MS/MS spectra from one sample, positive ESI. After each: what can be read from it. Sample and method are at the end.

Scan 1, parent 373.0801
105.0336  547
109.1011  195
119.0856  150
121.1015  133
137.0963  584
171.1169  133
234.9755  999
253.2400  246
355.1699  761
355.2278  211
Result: Small ions: 171.1169 C13H15+, 137.0963 C9H13O+, 121.1015 C9H13+, 119.0856 C9H11+, 109.1011 C8H13+. Observed at 10.2 min.

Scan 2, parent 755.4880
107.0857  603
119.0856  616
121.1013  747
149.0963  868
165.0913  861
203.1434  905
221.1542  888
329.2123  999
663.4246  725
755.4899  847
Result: Candidate ion formulas, none certain: C48H67O7+ (100% of fragment height); C41H72O10P+ (100% of fragment height). If right, neutral C48H66O7, [M+H]+. If C48H67O7+: main product ions: 663.4246 C41H59O7+, 329.2123 C21H29O3+, 221.1542 C14H21O2+, 203.1434 C14H19O+, 165.0913 C10H13O2+, 149.0963 C10H13O+, 121.1013 C9H13+, 119.0856 C9H11+, 107.0857 C8H11+. Observed at 10.5 min.

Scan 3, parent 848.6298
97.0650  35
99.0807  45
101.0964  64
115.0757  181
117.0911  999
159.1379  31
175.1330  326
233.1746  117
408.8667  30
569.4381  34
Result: [M+NH4]+ of C42H86O15, probably CC(O)COC(C)COC(C)COC(C)COC(C)COC(C)COC(C)COC(C)COC(C)COC(C)COC(C)COC(C)COC(C)COC(C)CO. Likely class: Organooxygen compounds. Observed at 10.3 min.
Chance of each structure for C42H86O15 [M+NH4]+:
- CC(O)COC(C)COC(C)COC(C)COC(C)COC(C)COC(C)COC(C)COC(C)COC(C)COC(C)COC(C)COC(C)COC(C)CO (0.78)
- none of these (0.22)
Peak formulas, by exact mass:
- 233.1746 C12H25O4+
- 175.1330 C9H19O3+
- 117.0911 C6H13O2+
- 115.0757 C6H11O2+
- 101.0964 C6H13O+
- 99.0807 C6H11O+

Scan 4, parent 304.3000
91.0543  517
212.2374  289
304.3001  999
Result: [M]+ of C21H38N: Benzododecinium, CCCCCCCCCCCC[N+](C)(C)Cc1ccccc1, or an isomer much like it. Likely class: Benzene and substituted derivatives. Observed at 10.1 min.
Chance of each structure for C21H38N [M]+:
- Benzododecinium, CCCCCCCCCCCC[N+](C)(C)Cc1ccccc1 (0.97)
- none of these (0.03)
Peak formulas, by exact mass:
- 304.3001 C21H38N+ (precursor)
- 212.2374 C14H30N+
- 91.0543 C7H7+

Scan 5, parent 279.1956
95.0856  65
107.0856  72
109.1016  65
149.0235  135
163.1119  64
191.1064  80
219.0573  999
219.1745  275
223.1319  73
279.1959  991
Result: Ion formula C17H27O3+; adduct and structure open. Observed at 10.1 min.

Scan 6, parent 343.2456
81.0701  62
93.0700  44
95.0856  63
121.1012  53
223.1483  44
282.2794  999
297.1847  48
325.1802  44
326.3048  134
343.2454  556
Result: Ion formula C17H36NaO5+; adduct and structure open. This ion alone may not settle the call. Much of the strong signal is not assigned to this ion. Observed at 10.1 min.

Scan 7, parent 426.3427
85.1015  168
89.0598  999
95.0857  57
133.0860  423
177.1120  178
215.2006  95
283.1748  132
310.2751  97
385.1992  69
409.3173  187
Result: [M+NH4]+ of C21H44O7; best candidate, uncertain: CCCCCCCCCOCCOCCOCCOCCOCCOCCO. Likely class: Organooxygen compounds. Observed at 10.1 min.
Chance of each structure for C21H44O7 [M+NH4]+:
- CCCCCCCCCOCCOCCOCCOCCOCCOCCO (0.62)
- none of these (0.38)
Peak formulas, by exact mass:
- 409.3173 C21H45O7+
- 310.2751 C19H36NO2+
- 283.1748 C12H27O7+
- 215.2006 C13H27O2+
- 177.1120 C8H17O4+
- 133.0860 C6H13O3+
- 95.0857 C7H11+
- 89.0598 C4H9O2+
- 85.1015 C6H13+

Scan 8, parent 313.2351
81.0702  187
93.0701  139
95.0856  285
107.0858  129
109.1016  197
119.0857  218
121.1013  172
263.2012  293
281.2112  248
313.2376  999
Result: Small ions: 109.1016 C8H13+, 107.0858 C8H11+, 95.0856 C7H11+, 93.0701 C7H9+, 81.0702 C6H9+. Observed at 10.4 min.

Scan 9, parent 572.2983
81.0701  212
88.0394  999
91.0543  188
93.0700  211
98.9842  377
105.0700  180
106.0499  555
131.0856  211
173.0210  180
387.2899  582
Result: Tentatively the lipid LPS 22:5 (C28H46NO9P, [M+H]+). Observed at 10.3 min.
Peak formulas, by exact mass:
- 387.2899 C25H39O3+
- 173.0210 C3H10O6P+
- 131.0856 C10H11+
- 106.0499 C3H8NO3+
- 105.0700 C8H9+
- 98.9842 H4O4P+
- 93.0700 C7H9+
- 91.0543 C7H7+
- 88.0394 C3H6NO2+
- 81.0701 C6H9+

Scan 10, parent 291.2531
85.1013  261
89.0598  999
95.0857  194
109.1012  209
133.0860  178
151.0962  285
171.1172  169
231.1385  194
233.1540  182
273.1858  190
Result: Tentative composition C16H35O4+. Observed at 10.4 min.
Chance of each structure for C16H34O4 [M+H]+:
- 2-[2-(2-decoxyethoxy)ethoxy]ethanol, CCCCCCCCCCOCCOCCOCCO (0.13)
- 2-[2-[2-(3-methylnonoxy)ethoxy]ethoxy]ethanol, CCCCCCC(C)CCOCCOCCOCCO (0.05)
- 2-[2-[2-(7-methylnonoxy)ethoxy]ethoxy]ethanol, CCC(C)CCCCCCOCCOCCOCCO (0.04)
- none of these (0.78)
Peak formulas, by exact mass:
- 151.0962 C6H15O4+
- 109.1012 C8H13+
- 95.0857 C7H11+
- 85.1013 C6H13+

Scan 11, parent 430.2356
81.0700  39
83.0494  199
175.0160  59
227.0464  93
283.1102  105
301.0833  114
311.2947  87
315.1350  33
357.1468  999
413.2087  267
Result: Tentative composition C21H37NO6P+. Observed at 10.5 min.
Peak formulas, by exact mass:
- 413.2087 C21H34O6P+
- 357.1468 C17H26O6P+
- 301.0833 C13H18O6P+
- 283.1102 C14H20O4P+
- 227.0464 C10H12O4P+
- 175.0160 C6H8O4P+
- 83.0494 C5H7O+

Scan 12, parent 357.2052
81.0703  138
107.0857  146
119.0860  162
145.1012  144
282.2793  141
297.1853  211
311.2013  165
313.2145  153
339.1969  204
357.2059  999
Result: Ion formula C22H29O4+; adduct and structure open. A better scan would help confirm this. Observed at 10.1 min.
Peak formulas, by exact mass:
- 357.2059 C22H29O4+ (precursor)
- 311.2013 C21H27O2+
- 297.1853 C20H25O2+
- 145.1012 C11H13+
- 119.0860 C9H11+
- 107.0857 C8H11+
- 81.0703 C6H9+

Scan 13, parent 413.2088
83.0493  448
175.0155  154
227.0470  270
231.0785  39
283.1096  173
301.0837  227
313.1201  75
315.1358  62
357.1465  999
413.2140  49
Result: Tentative composition C21H34O6P+. Observed at 10.5 min.
Peak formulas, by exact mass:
- 413.2140 C21H34O6P+ (precursor)
- 357.1465 C17H26O6P+
- 315.1358 C15H24O5P+
- 313.1201 C15H22O5P+
- 301.0837 C13H18O6P+
- 283.1096 C14H20O4P+
- 227.0470 C10H12O4P+
- 175.0155 C6H8O4P+
- 83.0493 C5H7O+

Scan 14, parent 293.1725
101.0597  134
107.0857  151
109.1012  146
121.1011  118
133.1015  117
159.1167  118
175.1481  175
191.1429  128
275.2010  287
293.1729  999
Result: Likely formula C15H26O4 ([M+Na]+, ion C15H26NaO4+). Observed at 10.0 min.
Peak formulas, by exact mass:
- 293.1729 C15H26NaO4+ (precursor)
- 191.1429 C13H19O+
- 175.1481 C13H19+
- 159.1167 C12H15+
- 133.1015 C10H13+
- 121.1011 C9H13+
- 109.1012 C8H13+
- 107.0857 C8H11+
- 101.0597 C5H9O2+

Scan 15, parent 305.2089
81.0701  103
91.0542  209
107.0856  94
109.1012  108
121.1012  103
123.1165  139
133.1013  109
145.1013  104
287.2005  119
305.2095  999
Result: Tentative composition C17H30NaO3+. This ion alone may not settle the call. Observed at 10.3 min.
Peak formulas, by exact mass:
- 305.2095 C17H30NaO3+ (precursor)
- 145.1013 C11H13+
- 133.1013 C10H13+
- 123.1165 C9H15+
- 121.1012 C9H13+
- 109.1012 C8H13+
- 107.0856 C8H11+
- 91.0542 C7H7+
- 81.0701 C6H9+

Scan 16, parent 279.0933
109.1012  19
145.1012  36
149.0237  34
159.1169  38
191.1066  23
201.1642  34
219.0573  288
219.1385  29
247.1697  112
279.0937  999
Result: Ion formula C18H16OP+; adduct and structure open. Observed at 10.4 min.

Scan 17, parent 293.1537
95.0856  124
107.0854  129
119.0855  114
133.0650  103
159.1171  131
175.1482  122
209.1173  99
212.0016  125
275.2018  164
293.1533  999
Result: Ion formula C20H21O2+; adduct and structure open. This ion alone may not settle the call. Observed at 10.2 min.
Peak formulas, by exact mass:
- 293.1533 C20H21O2+ (precursor)
- 159.1171 C12H15+
- 133.0650 C9H9O+
- 119.0855 C9H11+
- 107.0854 C8H11+
- 95.0856 C7H11+

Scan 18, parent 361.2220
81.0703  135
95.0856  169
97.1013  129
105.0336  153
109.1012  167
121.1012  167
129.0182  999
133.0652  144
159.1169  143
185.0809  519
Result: [M+H]+ of C18H32O7; best candidate, uncertain: Tributyl citrate, CCCCOC(=O)CC(O)(CC(=O)OCCCC)C(=O)OCCCC. Likely class: Carboxylic acids and derivatives. Observed at 10.6 min.
Chance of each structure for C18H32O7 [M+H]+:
- Tributyl citrate, CCCCOC(=O)CC(O)(CC(=O)OCCCC)C(=O)OCCCC (0.62)
- none of these (0.38)
Peak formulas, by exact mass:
- 185.0809 C9H13O4+
- 159.1169 C12H15+
- 133.0652 C9H9O+
- 129.0182 C5H5O4+
- 121.1012 C9H13+
- 109.1012 C8H13+
- 105.0336 C7H5O+
- 97.1013 C7H13+
- 95.0856 C7H11+
- 81.0703 C6H9+

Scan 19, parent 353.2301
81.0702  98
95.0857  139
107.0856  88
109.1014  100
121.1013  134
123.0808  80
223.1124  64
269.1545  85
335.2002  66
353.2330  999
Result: Small ions: 123.0808 C8H11O+, 121.1013 C9H13+, 109.1014 C8H13+, 107.0856 C8H11+, 95.0857 C7H11+, 81.0702 C6H9+. Observed at 10.5 min.

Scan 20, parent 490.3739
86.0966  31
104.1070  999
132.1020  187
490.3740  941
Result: [M+H]+ of C26H51NO7; probably LDGCC 16:0, CCCCCCCCCCCCCCCC(=O)OCC(O)COC(OCC[N+](C)(C)C)C(=O)[O-] or a near isomer. Observed at 10.4 min.
Chance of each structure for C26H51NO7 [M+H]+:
- LDGCC 16:0, CCCCCCCCCCCCCCCC(=O)OCC(O)COC(OCC[N+](C)(C)C)C(=O)[O-] (0.84)
- none of these (0.16)
Peak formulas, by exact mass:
- 490.3740 C26H52NO7+ (precursor)
- 132.1020 C6H14NO2+
- 104.1070 C5H14NO+

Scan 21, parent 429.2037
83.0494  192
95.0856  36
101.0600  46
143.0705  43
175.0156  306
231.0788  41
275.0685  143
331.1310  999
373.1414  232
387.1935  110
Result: Candidate ion formulas, none certain: C21H34O7P+ (100% of fragment height); C26H30NaO4+ (100% of fragment height). If right, neutral C21H33O7P, [M+H]+. If C21H34O7P+: peaks explained: 387.1935 C19H32O6P+, 373.1414 C17H26O7P+, 331.1310 C15H24O6P+, 275.0685 C11H16O6P+, 231.0788 C10H16O4P+, 175.0156 C6H8O4P+, 143.0705 C7H11O3+, 101.0600 C5H9O2+, 83.0494 C5H7O+. Neutral losses: C2H2O to 387.1935, C4H8 to 373.1414. Observed at 10.2 min.

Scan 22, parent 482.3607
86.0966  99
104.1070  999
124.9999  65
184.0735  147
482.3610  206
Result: Likely the lipid LPC O-16:0 (C24H52NO6P, [M+H]+). Observed at 10.4 min.
Peak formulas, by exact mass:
- 482.3610 C24H53NO6P+ (precursor)
- 184.0735 C5H15NO4P+
- 124.9999 C2H6O4P+
- 104.1070 C5H14NO+
- 86.0966 C5H12N+

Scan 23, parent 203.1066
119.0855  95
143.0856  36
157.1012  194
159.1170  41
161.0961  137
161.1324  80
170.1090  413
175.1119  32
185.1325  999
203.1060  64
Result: Ion formula C13H15O2+; adduct and structure open. Observed at 10.4 min.

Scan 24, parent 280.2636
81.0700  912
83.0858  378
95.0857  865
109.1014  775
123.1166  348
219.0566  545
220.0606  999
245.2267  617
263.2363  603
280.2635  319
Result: Ion formula C18H34NO+; adduct and structure open. Observed at 10.5 min.
Peak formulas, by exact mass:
- 280.2635 C18H34NO+ (precursor)
- 263.2363 C18H31O+
- 245.2267 C18H29+
- 123.1166 C9H15+
- 109.1014 C8H13+
- 95.0857 C7H11+
- 83.0858 C6H11+
- 81.0700 C6H9+

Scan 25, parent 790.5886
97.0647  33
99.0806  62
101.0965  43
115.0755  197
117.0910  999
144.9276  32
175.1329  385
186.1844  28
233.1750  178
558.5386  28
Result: [M+NH4]+ of C39H80O14, probably CC(O)COC(C)COC(C)COC(C)COC(C)COC(C)COC(C)COC(C)COC(C)COC(C)COC(C)COC(C)COC(C)CO. Likely class: Organooxygen compounds. Observed at 10.1 min.
Chance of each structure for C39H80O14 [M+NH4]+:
- CC(O)COC(C)COC(C)COC(C)COC(C)COC(C)COC(C)COC(C)COC(C)COC(C)COC(C)COC(C)COC(C)CO (0.76)
- none of these (0.24)
Peak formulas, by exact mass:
- 233.1750 C12H25O4+
- 175.1329 C9H19O3+
- 117.0910 C6H13O2+
- 115.0755 C6H11O2+
- 101.0965 C6H13O+
- 99.0806 C6H11O+

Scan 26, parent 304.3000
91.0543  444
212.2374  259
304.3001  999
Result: [M]+ of C21H38N: Benzododecinium, CCCCCCCCCCCC[N+](C)(C)Cc1ccccc1, or an isomer much like it. Likely class: Benzene and substituted derivatives. Observed at 10.2 min.
Chance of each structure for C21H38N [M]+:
- Benzododecinium, CCCCCCCCCCCC[N+](C)(C)Cc1ccccc1 (0.97)
- none of these (0.03)
Peak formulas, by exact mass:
- 304.3001 C21H38N+ (precursor)
- 212.2374 C14H30N+
- 91.0543 C7H7+

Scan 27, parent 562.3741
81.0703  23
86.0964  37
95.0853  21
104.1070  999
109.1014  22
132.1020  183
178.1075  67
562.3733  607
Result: [M+H]+ of C32H51NO7; a weak lead is LDGCC 22:6, CCC=CCC=CCC=CCC=CCC=CCC=CCCC(=O)OCC(O)COC(OCC[N+](C)(C)C)C(=O)[O-] or something close to it. Observed at 10.1 min.
Chance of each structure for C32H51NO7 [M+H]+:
- LDGCC 22:6, CCC=CCC=CCC=CCC=CCC=CCC=CCCC(=O)OCC(O)COC(OCC[N+](C)(C)C)C(=O)[O-] (0.66)
- CCC=CCC=CCC=CCC=CCC=CCC=CCCC(=O)OC(CO)COC(OCC[N+](C)(C)C)C(=O)[O-] (in silico) (0.03)
- none of these (0.31)
Peak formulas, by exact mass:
- 562.3733 C32H52NO7+ (precursor)
- 178.1075 C7H16NO4+
- 132.1020 C6H14NO2+
- 104.1070 C5H14NO+

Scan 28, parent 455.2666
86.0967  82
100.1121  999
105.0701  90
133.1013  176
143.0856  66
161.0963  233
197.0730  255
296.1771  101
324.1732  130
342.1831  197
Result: Small ions: 143.0856 C11H11+, 133.1013 C10H13+, 105.0701 C8H9+, 100.1121 C6H14N+, 86.0967 C5H12N+. Observed at 10.2 min.

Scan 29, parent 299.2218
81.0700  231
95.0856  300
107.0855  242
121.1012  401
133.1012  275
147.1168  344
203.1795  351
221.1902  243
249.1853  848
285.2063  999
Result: Tentatively the lipid FA 16:2;O2 methyl ester (C17H30O4, [M+H]+). Observed at 10.5 min.
Peak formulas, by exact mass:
- 285.2063 C16H29O4+
- 249.1853 C16H25O2+
- 221.1902 C15H25O+
- 203.1795 C15H23+
- 147.1168 C11H15+
- 133.1012 C10H13+
- 121.1012 C9H13+
- 107.0855 C8H11+
- 95.0856 C7H11+
- 81.0700 C6H9+

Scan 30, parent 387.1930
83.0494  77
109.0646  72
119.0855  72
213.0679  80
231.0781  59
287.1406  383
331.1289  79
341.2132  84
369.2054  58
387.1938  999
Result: Tentative composition C21H27N2O5+. A better scan would help confirm this. Observed at 10.0 min.

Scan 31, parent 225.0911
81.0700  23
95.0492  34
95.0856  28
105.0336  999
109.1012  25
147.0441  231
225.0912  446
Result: [M+H]+ of C15H12O2, probably Dibenzoylmethane, O=C(CC(=O)c1ccccc1)c1ccccc1. Observed at 10.5 min.
Chance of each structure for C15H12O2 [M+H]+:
- Dibenzoylmethane, O=C(CC(=O)c1ccccc1)c1ccccc1 (0.77)
- none of these (0.23)
Peak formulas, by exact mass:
- 225.0912 C15H13O2+ (precursor)
- 147.0441 C9H7O2+ from *C(=O)CC(=O)c1ccccc1
- 105.0336 C7H5O+ benzoyl

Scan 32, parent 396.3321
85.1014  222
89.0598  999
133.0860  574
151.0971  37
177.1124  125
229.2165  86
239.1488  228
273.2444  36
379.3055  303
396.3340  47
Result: [M+NH4]+ of C20H42O6; a weak lead is 2-[2-[2-[2-(2-decoxyethoxy)ethoxy]ethoxy]ethoxy]ethanol, CCCCCCCCCCOCCOCCOCCOCCOCCO or something close to it. Observed at 10.4 min.
Chance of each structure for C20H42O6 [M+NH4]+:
- 2-[2-[2-[2-(2-decoxyethoxy)ethoxy]ethoxy]ethoxy]ethanol, CCCCCCCCCCOCCOCCOCCOCCOCCO (0.50)
- CCCCC(C)CCCCOCCOCCOCCOCCOCCO (0.06)
- CCCCCCC(C)CCOCCOCCOCCOCCOCCO (0.05)
- CC(C)CCCCCCCOCCOCCOCCOCCOCCO (0.04)
- CCCCCC(C)CCCOCCOCCOCCOCCOCCO (0.04)
- none of these (0.31)
Peak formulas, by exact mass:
- 396.3340 C20H46NO6+ (precursor)
- 379.3055 C20H43O6+
- 239.1488 C10H23O6+
- 177.1124 C8H17O4+
- 133.0860 C6H13O3+
- 89.0598 C4H9O2+
- 85.1014 C6H13+

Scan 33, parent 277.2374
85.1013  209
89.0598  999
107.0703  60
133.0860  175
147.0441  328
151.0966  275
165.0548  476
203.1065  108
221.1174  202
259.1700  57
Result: [M+H]+ of C15H32O4; best candidate, uncertain: 2-[2-(2-nonoxyethoxy)ethoxy]ethanol, CCCCCCCCCOCCOCCOCCO. Observed at 10.0 min.
Chance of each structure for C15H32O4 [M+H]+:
- 2-[2-(2-nonoxyethoxy)ethoxy]ethanol, CCCCCCCCCOCCOCCOCCO (0.61)
- none of these (0.39)
Peak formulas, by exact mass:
- 151.0966 C6H15O4+
- 107.0703 C4H11O3+
- 85.1013 C6H13+

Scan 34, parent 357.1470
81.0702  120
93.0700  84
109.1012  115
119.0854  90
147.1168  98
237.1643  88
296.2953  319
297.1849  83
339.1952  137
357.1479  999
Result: Small ions: 147.1168 C11H15+, 119.0854 C9H11+, 109.1012 C8H13+, 93.0700 C7H9+, 81.0702 C6H9+. Observed at 10.3 min.

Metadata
Source given for the study: environmental samples
Mass spectrometer: Q Exactive
This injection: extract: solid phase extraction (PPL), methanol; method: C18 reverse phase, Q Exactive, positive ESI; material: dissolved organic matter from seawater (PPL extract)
Study: Lab ETNP 2017 and 2018
Accession: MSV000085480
